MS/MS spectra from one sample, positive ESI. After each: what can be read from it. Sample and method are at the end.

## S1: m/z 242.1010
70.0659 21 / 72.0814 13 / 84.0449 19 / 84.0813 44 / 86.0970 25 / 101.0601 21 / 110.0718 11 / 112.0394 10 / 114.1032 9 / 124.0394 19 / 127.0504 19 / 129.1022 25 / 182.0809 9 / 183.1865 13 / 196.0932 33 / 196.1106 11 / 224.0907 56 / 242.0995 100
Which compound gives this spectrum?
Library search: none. No confident formula. Precursor loses H2O to 224.0907, C2H4O2 to 182.0809. Small ions: 124.0394 C6H6NO2+, 112.0394 C5H6NO2+, 110.0718 C5H8N3+, 101.0601 C5H9O2+, 86.0970 C5H12N+, 84.0813 C5H10N+, 84.0449 C4H6NO+, 72.0814 C4H10N+. Possible markers: 110.0718 (histidine immonium), 86.0970 (leucine or isoleucine immonium), 84.0813 (lysine or pipecolate immonium). tR 28 s.

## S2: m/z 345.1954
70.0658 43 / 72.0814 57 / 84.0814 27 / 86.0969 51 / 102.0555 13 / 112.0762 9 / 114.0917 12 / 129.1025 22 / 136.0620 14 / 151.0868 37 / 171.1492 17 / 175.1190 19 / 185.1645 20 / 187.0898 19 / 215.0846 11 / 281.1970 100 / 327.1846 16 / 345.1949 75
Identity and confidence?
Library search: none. Ranked ion formulas (unconfirmed): C15H29N4O3S+, score 0.80. The first would be C15H28N4O3S as [M+H]+. Under C15H29N4O3S+: assigned ions: 327.1846 C15H27N4O2S+, 281.1970 C14H25N4O2+, 215.0846 C9H15N2O2S+, 187.0898 C8H15N2OS+, 185.1645 C10H21N2O+, 175.1190 C6H15N4O2+, 171.1492 C9H19N2O+, 151.0868 C8H11N2O+, 129.1025 C6H13N2O+, 114.0917 C6H12NO+, 112.0762 C6H10NO+, 102.0555 C4H8NO2+, 86.0969 C5H12N+, 84.0814 C5H10N+, 72.0814 C4H10N+, 70.0658 C4H8N+. Precursor loses H2O to 327.1846. tR 29 s.

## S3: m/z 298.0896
55.0551 5 <C4H7+> / 70.0658 11 <C4H8N+> / 83.0109 5 <C2H4NaO2+> / 84.0813 16 <C5H10N+> / 97.0288 6 <C5H5O2+> / 101.0602 8 <C5H9O2+> / 110.0716 7 / 123.0920 19 / 129.1020 6 / 130.0862 8 <C6H12NO2+> / 136.0618 43 / 136.0759 8 <C8H10NO+> / 152.0565 9 <C4H10NO5+> / 165.0549 5 <C9H9O3+> / 197.0919 6 / 208.0575 20 <C8H11NNaO4+ (C3H6O3 lost)> / 226.0683 48 <C8H13NNaO5+ (C3H4O2 lost)> / 298.0897 100 <precursor>
What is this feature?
Likely formula C11H17NO7 ([M+Na]+, ion C11H17NNaO7+). A better scan would help confirm this. tR 29 s.
Ranked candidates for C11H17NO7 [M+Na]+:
- 12% CC(O)=NC1C2OCC(O2)C(O)C1OC(C)C(=O)O
- 3% CC(=O)NC1C2COC(O2)C(O)C1OC(C)C(=O)O
- 85% other

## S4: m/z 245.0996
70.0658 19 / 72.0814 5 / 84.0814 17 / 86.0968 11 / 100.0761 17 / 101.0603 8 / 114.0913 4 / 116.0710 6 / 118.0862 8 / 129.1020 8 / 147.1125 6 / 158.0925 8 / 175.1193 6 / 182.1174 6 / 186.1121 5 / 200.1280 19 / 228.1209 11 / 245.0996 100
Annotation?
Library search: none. No confident formula. Small ions: 116.0710 C5H10NO2+, 114.0913 C6H12NO+, 101.0603 C5H9O2+, 100.0761 C5H10NO+, 86.0968 C5H12N+, 84.0814 C5H10N+, 72.0814 C4H10N+, 70.0658 C4H8N+. Possible markers: 86.0968 (leucine or isoleucine immonium), 84.0814 (lysine or pipecolate immonium), 70.0658 (proline immonium). tR 30 s.

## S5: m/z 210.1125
55.0550 18 <C4H7+> / 83.0497 10 <C5H7O+> / 87.0446 25 <C4H7O2+> / 101.0601 37 <C5H9O2+> / 109.0763 8 / 110.0604 55 <C6H8NO+> / 123.0919 18 / 150.1108 4 / 151.0860 6 / 154.0723 13 / 164.0702 4 <C9H10NO2+ (C2H6O lost)> / 164.1067 8 <C10H14NO+ (CH2O2 lost)> / 165.0409 4 / 166.0861 9 <C9H12NO2+ (C2H4O lost)> / 182.0672 69 / 183.0511 6 / 192.1021 8 <C11H14NO2+ (H2O lost)> / 210.1124 100 <precursor>
What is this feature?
Likely formula C11H15NO3 ([M+H]+, ion C11H16NO3+). tR 31 s.

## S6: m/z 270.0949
55.0551 35 <C4H7+> / 69.0454 78 / 70.0658 30 <C4H8N+> / 83.0498 16 <C5H7O+> / 84.0814 27 <C5H10N+> / 101.0601 44 <C5H9O2+> / 110.0716 44 / 152.0702 41 <C8H10NO2+> / 153.0406 26 <C4H9O6+> / 156.0765 20 / 166.0867 16 <C9H12NO2+> / 169.0972 100 / 170.0790 58 <C6H13NNaO3+> / 182.0802 16 / 210.0873 22 / 224.0891 44 <C9H15NNaO4+ (CH2O2 lost)> / 252.1227 24 / 270.0936 55 <precursor>
Annotation?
Ion formula probably C10H17NNaO6+. This ion alone may not settle the call. tR 31 s.

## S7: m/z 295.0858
70.0658 7 <C4H8N+> / 72.0813 8 <C4H10N+> / 81.0453 7 <C4H5N2+> / 84.0450 7 <C4H6NO+> / 84.0813 40 <C5H10N+> / 86.0969 6 / 114.0665 35 <C4H8N3O+> / 120.0810 85 <C8H10N+> / 122.0714 29 <C6H8N3+> / 123.0793 100 <C6H9N3+•> / 129.1017 11 / 130.0496 5 <C5H8NO3+> / 137.0946 10 / 147.1123 6 / 148.0604 9 / 164.0821 5 <C8H10N3O+> / 295.0858 93 <precursor>
What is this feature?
Ion formula probably C12H15N4O3S+. tR 32 s.
Ranked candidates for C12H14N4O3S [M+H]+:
- 13% Cc1ncc(Cn2c(C)c(CC(=O)O)sc2=O)c(N)n1 (in silico)
- 87% other

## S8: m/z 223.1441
55.0550 42 <C4H7+> / 59.0499 7 <C3H7O+> / 83.0497 21 <C5H7O+> / 101.0601 81 <C5H9O2+> / 123.0918 100 <C7H11N2+> / 165.1022 13 <C9H13N2O+ (C3H6O lost)> / 223.1439 88 <precursor>
Annotation?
Ion formula probably C12H19N2O2+. tR 32 s.

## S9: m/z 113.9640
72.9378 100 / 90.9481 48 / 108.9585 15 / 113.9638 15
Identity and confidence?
Reads as iron adduct ion (FeC2H4NO+). tR 32 s.

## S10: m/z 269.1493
55.0550 8 <C4H7+> / 69.0454 24 <C3H5N2+> / 70.0659 3 <C4H8N+> / 83.0497 4 <C5H7O+> / 86.0969 3 <C5H12N+> / 101.0601 19 <C5H9O2+> / 110.0716 6 / 152.0705 6 <C8H10NO2+> / 153.0410 5 / 155.0425 3 / 156.0768 6 / 168.0659 9 <C8H10NO3+> / 169.0970 31 <C8H13N2O2+> / 170.0789 3 / 183.0628 5 / 209.0781 4 / 224.0903 4 / 269.1495 100 <precursor>
Best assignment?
Ion formula probably C13H21N2O4+. This ion alone may not settle the call. tR 33 s.

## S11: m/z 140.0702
70.0658 6 <C4H8N+ (C3H2O2 lost)> / 74.0970 24 / 98.0605 100 <C5H8NO+ (C2H2O lost)> / 116.9659 7 / 140.0686 46
What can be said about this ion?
Ion formula probably C7H10NO2+. A better scan would help confirm this. tR 33 s.
Ranked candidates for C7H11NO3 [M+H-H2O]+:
- 36% 2-oxo-1-pyrrolidinepropionate, O=C(O)CCN1CCCC1=O
- 64% other

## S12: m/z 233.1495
56.0502 7 <C3H6N+> / 74.0607 100 <C3H8NO+> / 86.0969 32 <C5H12N+> / 101.0714 5 <C4H9N2O+> / 132.1019 31 <C6H14NO2+> / 187.1440 27 <C9H19N2O2+ (CH2O2 lost)> / 215.1391 4 <C10H19N2O3+ (H2O lost)> / 233.1494 15 <precursor>
What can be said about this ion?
Likely formula C10H20N2O4 ([M+H]+, ion C10H21N2O4+). Likely class: Carboxylic acids and derivatives. tR 34 s.
Ranked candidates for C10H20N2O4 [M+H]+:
- 30% Threonylleucine, CC(C)CC(NC(=O)C(N)C(C)O)C(=O)O
- 10% Thr-Ile, CCC(C)C(NC(=O)C(N)C(C)O)C(=O)O
- 60% other

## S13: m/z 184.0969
67.0550 5 <C5H7+> / 84.0812 5 <C5H10N+> / 86.0969 36 <C5H12N+ (C4H2O3 lost)> / 95.0495 10 <C6H7O+ (C3H7NO2 lost)> / 124.0758 62 <C7H10NO+ (C2H4O2 lost)> / 137.0704 5 / 138.0553 6 <C7H8NO2+ (C2H6O lost)> / 138.0914 7 <C8H12NO+ (CH2O2 lost)> / 139.0861 7 / 142.0865 12 <C7H12NO2+ (C2H2O lost)> / 148.0392 28 / 165.0656 5 / 165.1022 6 / 166.0498 100 / 166.0860 12 <C9H12NO2+ (H2O lost)> / 166.0974 6 / 167.0531 8 / 184.0963 61 <precursor>
Identity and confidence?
Composition C9H14NO3+; not identified further. tR 34 s.

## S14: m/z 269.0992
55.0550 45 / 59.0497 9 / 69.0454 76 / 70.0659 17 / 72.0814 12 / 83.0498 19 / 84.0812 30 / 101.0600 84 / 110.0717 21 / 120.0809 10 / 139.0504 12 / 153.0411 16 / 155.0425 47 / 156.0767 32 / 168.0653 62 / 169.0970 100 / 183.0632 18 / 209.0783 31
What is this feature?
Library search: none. Ranked ion formulas (unconfirmed): C9H13N6O4+, score 0.41. Precursor loses C2H4O2 to 209.0783. Small ions: 156.0767 C6H10N3O2+, 139.0504 C6H7N2O2+, 120.0809 C8H10N+, 110.0717 C5H8N3+, 101.0600 C5H9O2+, 83.0498 C5H7O+, 69.0454 C3H5N2+, 59.0497 C3H7O+. Possible markers: 110.0717 (histidine immonium). tR 34 s.

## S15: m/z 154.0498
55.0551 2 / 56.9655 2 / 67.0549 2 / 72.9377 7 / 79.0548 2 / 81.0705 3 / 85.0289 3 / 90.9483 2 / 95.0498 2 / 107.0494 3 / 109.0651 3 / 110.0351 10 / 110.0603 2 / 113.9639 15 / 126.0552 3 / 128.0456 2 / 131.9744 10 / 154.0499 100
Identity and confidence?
Composition C7H8NO3+; not identified further. A better scan would help confirm this. tR 35 s.

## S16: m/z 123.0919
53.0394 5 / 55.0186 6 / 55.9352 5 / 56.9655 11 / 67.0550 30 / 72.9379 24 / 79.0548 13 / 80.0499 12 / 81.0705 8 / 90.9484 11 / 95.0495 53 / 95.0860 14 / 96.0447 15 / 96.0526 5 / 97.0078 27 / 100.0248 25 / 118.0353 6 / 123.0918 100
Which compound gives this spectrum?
Ion formula probably C7H11N2+. May be an in-source fragment. tR 35 s.

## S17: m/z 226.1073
55.0550 17 <C4H7+> / 70.0658 12 <C4H8N+> / 83.0497 16 <C5H7O+> / 84.0454 5 <C4H6NO+> / 84.0814 10 <C5H10N+> / 86.0973 5 <C5H12N+> / 101.0600 35 <C5H9O2+> / 110.0716 6 / 116.0707 7 <C5H10NO2+> / 123.0916 11 / 124.0752 5 <C7H10NO+> / 124.0955 8 / 126.0552 65 <C6H8NO2+> / 135.0439 6 <C8H7O2+ (C3H9NO2 lost)> / 149.0596 6 <C9H9O2+ (C2H7NO2 lost)> / 181.0974 6 / 207.1125 8 / 226.1069 100 <precursor>
Annotation?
Likely formula C11H15NO4 ([M+H]+, ion C11H16NO4+). tR 36 s.
Ranked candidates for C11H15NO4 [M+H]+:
- 9% 5-(3-hydroxy-2-methyl-4-oxo-1-pyridinyl)pentanoic acid, Cc1c(O)c(=O)ccn1CCCCC(=O)O
- 5% Cc1cc(O)cc(=O)n1CCCCC(=O)O (in silico)
- 86% other

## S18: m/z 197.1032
60.0564 13 / 84.0448 20 <C4H6NO+> / 84.0811 8 <C5H10N+> / 86.0969 18 <C5H12N+> / 91.0547 7 / 94.0656 32 <C6H8N+> / 96.0446 7 <C5H6NO+> / 119.0493 10 / 120.0446 16 <C7H6NO+ (CH7N3O lost)> / 136.0759 26 / 136.0866 11 <C7H10N3+ (CH3NO2 lost)> / 137.0598 19 / 137.0708 20 <C7H9N2O+ (CH4N2O lost)> / 138.0547 25 <C7H8NO2+ (CH5N3 lost)> / 151.0761 7 / 153.1132 12 <C7H13N4+ (CO2 lost)> / 155.0806 11 / 197.1035 100 <precursor>
What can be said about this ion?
Ion formula probably C8H13N4O2+. tR 36 s.

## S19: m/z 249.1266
56.0502 30 <C3H6N+> / 61.0116 6 <C2H5S+> / 70.0659 10 <C4H8N+> / 72.0814 100 <C4H10N+> / 73.0846 5 / 74.0607 7 <C3H8NO+> / 84.0815 21 <C5H10N+> / 104.0532 74 <C4H10NS+> / 109.0296 6 / 116.0710 10 <C5H10NO2+> / 120.0184 6 / 150.0583 26 <C5H12NO2S+ (C5H9NO lost)> / 201.1226 8 / 244.8667 7 / 249.1247 17 <precursor>
What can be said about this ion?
Tentatively met-val, CSCCC(N)C(=O)NC(C(=O)O)C(C)C or a related isomer (C10H20N2O3S, [M+H]+). tR 36 s.
Ranked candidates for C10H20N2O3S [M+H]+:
- 11% met-val, CSCCC(N)C(=O)NC(C(=O)O)C(C)C
- 5% CSCCC(NC(=O)C(N)C(C)C)C(=O)O
- 84% other

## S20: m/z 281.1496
55.0549 14 <C4H7+> / 72.0814 100 <C4H10N+> / 84.0812 7 <C5H10N+> / 91.0548 7 <C7H7+> / 101.0602 16 <C5H9O2+> / 116.0708 8 <C5H10NO2+> / 120.0811 16 <C8H10N+> / 136.0756 64 <C8H10NO+> / 137.0790 10 / 163.0862 11 <C9H11N2O+> / 181.0975 8 <C9H13N2O2+> / 182.0815 13 <C9H12NO3+ (C5H9NO lost)> / 198.0910 8 <C13H12NO+ (CH9NO3 lost)> / 234.1129 13 <C13H16NO3+ (CH5NO lost)> / 235.1167 7 / 262.1074 7 / 263.1089 7 / 281.1489 37 <precursor>
Which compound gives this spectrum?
Tentatively Val-Tyr, CC(C)C(N)C(=O)NC(Cc1ccc(O)cc1)C(=O)O or a related isomer (C14H20N2O4, [M+H]+). Likely class: Carboxylic acids and derivatives. tR 37 s.
Ranked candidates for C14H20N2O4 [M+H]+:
- 21% Val-Tyr, CC(C)C(N)C(=O)NC(Cc1ccc(O)cc1)C(=O)O
- 5% Tyrosyl-Valine, CC(C)C(NC(=O)C(N)Cc1ccc(O)cc1)C(=O)O
- 74% other

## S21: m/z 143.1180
56.9656 8 / 72.0814 4 <C4H10N+ (C3H5NO lost)> / 72.9380 4 / 84.9602 24 / 86.0969 100 <C5H12N+ (C2H3NO lost)> / 87.1002 4 / 98.0605 5 <C5H8NO+ (C2H7N lost)> / 102.9704 7 / 120.0236 18
Best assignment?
Likely formula C7H14N2O ([M+H]+, ion C7H15N2O+). tR 38 s.

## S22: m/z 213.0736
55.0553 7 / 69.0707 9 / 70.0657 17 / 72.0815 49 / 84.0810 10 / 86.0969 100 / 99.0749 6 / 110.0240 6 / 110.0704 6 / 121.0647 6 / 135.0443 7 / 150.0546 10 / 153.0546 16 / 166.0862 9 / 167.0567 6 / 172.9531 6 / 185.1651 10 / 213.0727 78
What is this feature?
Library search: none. No confident formula. Small ions: 167.0567 C6H7N4O2+, 70.0657 C4H8N+. Possible markers: 70.0657 (proline immonium). tR 39 s.

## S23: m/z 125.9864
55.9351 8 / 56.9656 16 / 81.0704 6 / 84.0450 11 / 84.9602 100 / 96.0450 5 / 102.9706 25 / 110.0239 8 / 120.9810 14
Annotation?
Reads as calcium adduct ion (CaC3H4NO2+). tR 39 s.

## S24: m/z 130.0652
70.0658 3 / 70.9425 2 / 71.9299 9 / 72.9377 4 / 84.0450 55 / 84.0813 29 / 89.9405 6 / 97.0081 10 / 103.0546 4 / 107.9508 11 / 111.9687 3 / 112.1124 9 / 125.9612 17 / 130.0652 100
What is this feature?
Ion formula probably C9H8N+. May be an in-source fragment. Some main peaks are unassigned, so the spectrum may be mixed. tR 40 s.

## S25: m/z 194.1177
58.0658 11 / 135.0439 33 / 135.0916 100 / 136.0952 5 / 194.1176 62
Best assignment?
Ion formula probably C11H16NO2+. tR 40 s.

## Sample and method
Organism: Rattus norvegicus
Acquired on: Q Exactive
Treatment: control diet
Method: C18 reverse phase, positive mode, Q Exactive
Strain: Sprague Dawley
Extract: methanol-water methanol-water (1:1)
Material: feces
Time: time point 2
Latitude and longitude as deposited: 42.06 N, 87.67 W
Title: ONR Primary - Stool and Plasma
Keywords: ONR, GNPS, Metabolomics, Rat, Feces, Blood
